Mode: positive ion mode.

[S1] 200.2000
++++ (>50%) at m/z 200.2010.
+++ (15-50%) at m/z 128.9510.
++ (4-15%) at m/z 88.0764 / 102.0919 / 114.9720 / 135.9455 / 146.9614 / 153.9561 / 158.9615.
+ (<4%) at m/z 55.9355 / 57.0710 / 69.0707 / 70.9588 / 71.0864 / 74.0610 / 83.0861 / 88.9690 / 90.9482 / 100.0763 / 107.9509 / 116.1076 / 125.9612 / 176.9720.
Fragments with one fitting formula: 116.1076 C6H14NO+, 102.0919 C5H12NO+, 88.0764 C4H10NO+, 74.0610 C3H8NO+, 71.0864 C5H11+. RT = 4272 s

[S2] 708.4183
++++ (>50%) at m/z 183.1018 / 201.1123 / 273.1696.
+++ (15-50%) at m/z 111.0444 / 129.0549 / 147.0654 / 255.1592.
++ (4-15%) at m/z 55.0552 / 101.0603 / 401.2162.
Ion C34H62NO14+, likely [M+NH4]+ of C34H58O14; structure open. RT = 4369 s

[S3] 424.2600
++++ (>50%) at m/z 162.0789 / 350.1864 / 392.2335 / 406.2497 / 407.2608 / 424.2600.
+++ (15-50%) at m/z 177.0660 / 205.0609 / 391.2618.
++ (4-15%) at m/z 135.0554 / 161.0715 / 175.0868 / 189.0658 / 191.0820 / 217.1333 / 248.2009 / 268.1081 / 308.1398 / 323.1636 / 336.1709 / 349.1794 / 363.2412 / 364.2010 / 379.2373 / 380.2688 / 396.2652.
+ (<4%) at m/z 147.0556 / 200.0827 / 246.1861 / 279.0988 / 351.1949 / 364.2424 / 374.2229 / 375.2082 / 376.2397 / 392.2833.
Neutral losses: H2O to 406.2497, CO to 396.2652, CH4O to 392.2335. RT = 4277 s

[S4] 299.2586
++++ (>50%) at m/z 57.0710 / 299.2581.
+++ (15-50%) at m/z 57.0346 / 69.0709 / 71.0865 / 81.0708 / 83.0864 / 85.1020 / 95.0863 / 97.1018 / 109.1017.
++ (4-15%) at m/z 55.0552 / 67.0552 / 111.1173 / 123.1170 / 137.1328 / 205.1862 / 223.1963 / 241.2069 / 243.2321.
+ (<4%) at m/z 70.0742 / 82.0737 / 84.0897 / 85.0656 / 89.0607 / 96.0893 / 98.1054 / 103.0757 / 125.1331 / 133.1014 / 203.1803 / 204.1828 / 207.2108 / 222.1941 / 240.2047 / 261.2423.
Fragments with one fitting formula: 137.1328 C10H17+, 123.1170 C9H15+, 111.1173 C8H15+, 109.1017 C8H13+, 97.1018 C7H13+, 95.0863 C7H11+, 85.1020 C6H13+, 83.0864 C6H11+, 81.0708 C6H9+, 71.0865 C5H11+, 69.0709 C5H9+, 67.0552 C5H7+, 55.0552 C4H7+. RT = 4374 s

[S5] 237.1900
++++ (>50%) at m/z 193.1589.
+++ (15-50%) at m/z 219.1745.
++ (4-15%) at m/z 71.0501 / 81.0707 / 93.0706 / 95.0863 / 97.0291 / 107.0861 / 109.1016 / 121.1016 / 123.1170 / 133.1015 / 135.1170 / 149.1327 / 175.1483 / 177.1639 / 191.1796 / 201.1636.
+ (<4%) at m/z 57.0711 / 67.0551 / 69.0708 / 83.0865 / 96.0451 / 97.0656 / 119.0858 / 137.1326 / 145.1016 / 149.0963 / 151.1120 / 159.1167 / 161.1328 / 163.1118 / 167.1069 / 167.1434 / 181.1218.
No annotation. RT = 4391 s

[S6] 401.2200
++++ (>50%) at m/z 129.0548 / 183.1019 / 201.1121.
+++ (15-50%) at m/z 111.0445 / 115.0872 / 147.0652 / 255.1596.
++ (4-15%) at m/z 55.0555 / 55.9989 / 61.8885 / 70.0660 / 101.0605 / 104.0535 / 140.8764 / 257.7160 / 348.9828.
The ion at 201.1121 would be the monomer if this is a proton-bound dimer. Formula candidates: C21H29N4O4+, score 0.51. If right, neutral C21H28N4O4, [M+H]+. Under C21H29N4O4+: fragment formulas: 183.1019 C10H15O3+, 147.0652 C6H11O4+, 129.0548 C6H9O3+, 115.0872 C5H11N2O+, 111.0445 C6H7O2+, 101.0605 C5H9O2+, 70.0660 C4H8N+, 55.0555 C4H7+. RT = 3774 s

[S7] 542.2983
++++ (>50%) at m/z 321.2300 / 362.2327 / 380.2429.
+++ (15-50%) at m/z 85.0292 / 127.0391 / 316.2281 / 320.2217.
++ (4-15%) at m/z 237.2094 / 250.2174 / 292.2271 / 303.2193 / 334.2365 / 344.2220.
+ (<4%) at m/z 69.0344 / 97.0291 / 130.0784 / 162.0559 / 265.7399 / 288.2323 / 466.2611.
Ion formula probably C27H44NO10+. RT = 3700 s.
Peaks: 321.2300: C16H33O6+ | 316.2281: C20H30NO2+ | 303.2193: C16H31O5+ | 250.2174: C16H28NO+ | 127.0391: C6H7O3+ | 85.0292: C4H5O2+

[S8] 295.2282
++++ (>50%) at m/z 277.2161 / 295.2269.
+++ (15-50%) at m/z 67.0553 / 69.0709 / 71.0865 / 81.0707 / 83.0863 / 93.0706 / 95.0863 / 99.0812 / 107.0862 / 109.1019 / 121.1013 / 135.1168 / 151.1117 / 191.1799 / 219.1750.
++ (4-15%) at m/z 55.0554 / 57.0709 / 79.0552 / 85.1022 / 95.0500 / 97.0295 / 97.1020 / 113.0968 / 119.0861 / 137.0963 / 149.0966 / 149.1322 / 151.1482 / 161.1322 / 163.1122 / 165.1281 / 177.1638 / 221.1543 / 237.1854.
Ion C18H31O3+, likely [M+H]+ of C18H30O3; structure open. RT = 4389 s.
Peaks: 295.2269: C18H31O3+ (precursor) | 237.1854: C15H25O2+ (loss of C3H6O) | 221.1543: C14H21O2+ (loss of C4H10O) | 219.1750: C15H23O+ (loss of C3H8O2) | 191.1799: C14H23+ | 165.1281: C11H17O+ | 163.1122: C11H15O+ | 151.1482: C11H19+ | 151.1117: C10H15O+ | 149.0966: C10H13O+ | 137.0963: C9H13O+ | 135.1168: C10H15+ | 121.1013: C9H13+ | 119.0861: C9H11+ | 113.0968: C7H13O+ | 109.1019: C8H13+ | 107.0862: C8H11+ | 99.0812: C6H11O+ | 97.1020: C7H13+ | 97.0295: C5H5O2+ | 95.0863: C7H11+ | 95.0500: C6H7O+ | 93.0706: C7H9+ | 85.1022: C6H13+ | 83.0863: C6H11+ | 81.0707: C6H9+ | 79.0552: C6H7+ | 71.0865: C5H11+ | 69.0709: C5H9+ | 67.0553: C5H7+ | 57.0709: C4H9+ | 55.0554: C4H7+

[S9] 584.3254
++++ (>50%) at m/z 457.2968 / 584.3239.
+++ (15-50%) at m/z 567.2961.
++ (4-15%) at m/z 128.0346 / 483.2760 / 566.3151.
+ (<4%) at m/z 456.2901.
Neutral losses: H2O to 566.3151. Fragments with one fitting formula: 128.0346 C5H6NO3+. RT = 3680 s

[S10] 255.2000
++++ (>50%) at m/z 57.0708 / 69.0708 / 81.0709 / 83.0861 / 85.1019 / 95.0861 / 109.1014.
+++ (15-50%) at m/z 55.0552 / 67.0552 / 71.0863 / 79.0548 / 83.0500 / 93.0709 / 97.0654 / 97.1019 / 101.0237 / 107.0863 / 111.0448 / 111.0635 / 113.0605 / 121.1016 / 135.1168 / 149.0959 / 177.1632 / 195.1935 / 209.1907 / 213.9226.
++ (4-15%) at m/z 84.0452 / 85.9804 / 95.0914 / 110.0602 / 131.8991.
Fragments with one fitting formula: 55.0552 C4H7+. RT = 3746 s

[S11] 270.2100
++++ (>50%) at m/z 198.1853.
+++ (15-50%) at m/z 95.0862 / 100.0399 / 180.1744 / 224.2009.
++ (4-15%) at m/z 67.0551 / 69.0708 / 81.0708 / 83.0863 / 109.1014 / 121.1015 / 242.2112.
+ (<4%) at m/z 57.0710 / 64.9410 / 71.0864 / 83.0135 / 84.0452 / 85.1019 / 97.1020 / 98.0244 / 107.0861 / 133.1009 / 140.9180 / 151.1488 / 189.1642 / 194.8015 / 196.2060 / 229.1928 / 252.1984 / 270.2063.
Ion C15H28NO3+, likely [M+H]+ of C15H27NO3; structure open. RT = 3734 s

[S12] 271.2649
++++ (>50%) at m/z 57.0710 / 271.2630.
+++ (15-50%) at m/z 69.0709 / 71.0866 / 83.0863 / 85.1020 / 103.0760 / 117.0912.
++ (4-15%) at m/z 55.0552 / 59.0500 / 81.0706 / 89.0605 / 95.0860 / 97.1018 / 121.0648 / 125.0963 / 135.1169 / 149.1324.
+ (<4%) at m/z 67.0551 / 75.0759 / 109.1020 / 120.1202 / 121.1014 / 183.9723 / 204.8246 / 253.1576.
Fragments with one fitting formula: 103.0760 C5H11O2+, 97.1018 C7H13+, 89.0605 C4H9O2+, 85.1020 C6H13+, 83.0863 C6H11+, 71.0866 C5H11+, 69.0709 C5H9+, 67.0551 C5H7+, 59.0500 C3H7O+, 55.0552 C4H7+. RT = 3869 s

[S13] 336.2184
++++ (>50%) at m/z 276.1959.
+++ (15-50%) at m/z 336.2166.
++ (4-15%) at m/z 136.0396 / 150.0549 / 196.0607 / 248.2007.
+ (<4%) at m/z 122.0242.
The ion is C19H30NO4+. RT = 4319 s

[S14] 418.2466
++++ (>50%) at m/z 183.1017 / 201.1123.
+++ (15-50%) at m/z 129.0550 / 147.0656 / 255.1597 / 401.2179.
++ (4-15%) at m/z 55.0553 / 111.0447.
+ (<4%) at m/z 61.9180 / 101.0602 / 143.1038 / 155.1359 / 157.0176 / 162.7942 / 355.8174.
The ion is C20H36NO8+. RT = 3773 s.
Peaks: 401.2179: C20H33O8+ (loss of NH3) | 255.1597: C14H23O4+ | 183.1017: C10H15O3+ | 147.0656: C6H11O4+ | 129.0550: C6H9O3+ | 111.0447: C6H7O2+ | 55.0553: C4H7+

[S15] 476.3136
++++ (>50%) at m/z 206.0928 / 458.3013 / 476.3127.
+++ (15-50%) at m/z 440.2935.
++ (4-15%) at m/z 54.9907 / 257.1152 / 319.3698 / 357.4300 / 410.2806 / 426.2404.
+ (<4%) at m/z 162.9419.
Ion formula probably C26H42N3O5+. RT = 3809 s.
Peaks: 476.3127: C26H42N3O5+ (precursor) | 440.2935: C26H38N3O3+ (loss of 2 H2O) | 410.2806: C22H38N2O5+• | 257.1152: C11H17N2O5+ | 206.0928: C10H12N3O2+

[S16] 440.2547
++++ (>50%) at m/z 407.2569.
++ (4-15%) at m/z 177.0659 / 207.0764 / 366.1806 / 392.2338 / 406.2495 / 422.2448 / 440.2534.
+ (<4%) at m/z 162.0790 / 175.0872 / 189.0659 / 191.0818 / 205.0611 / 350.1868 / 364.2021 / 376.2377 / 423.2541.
Ion formula probably C25H34N3O4+. This scan alone may not settle the call. RT = 3936 s

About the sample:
Organism: Streptomyces coelicolor
Instrument: Diones UltiMate 3000
Preparation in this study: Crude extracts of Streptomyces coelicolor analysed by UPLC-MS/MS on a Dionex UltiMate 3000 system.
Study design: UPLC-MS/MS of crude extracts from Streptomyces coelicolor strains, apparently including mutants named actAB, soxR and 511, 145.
Data set: Streptomyces data August 2019
